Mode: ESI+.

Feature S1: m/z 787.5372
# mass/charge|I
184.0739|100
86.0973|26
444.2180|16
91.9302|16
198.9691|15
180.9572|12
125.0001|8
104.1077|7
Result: Low-mass fragments fit 104.1077 C5H14NO+, 86.0973 C5H12N+. Retention time: 12.1 min.

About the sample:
Species: Homo sapiens
MS platform: Q-Exactive
Study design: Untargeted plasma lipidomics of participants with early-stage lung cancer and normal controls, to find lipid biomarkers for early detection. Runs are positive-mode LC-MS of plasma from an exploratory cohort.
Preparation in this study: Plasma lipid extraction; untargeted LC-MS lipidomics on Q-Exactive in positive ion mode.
Method: positive mode LC-MS, Q-Exactive
Clinical group: early-stage lung cancer
Material: plasma
Study: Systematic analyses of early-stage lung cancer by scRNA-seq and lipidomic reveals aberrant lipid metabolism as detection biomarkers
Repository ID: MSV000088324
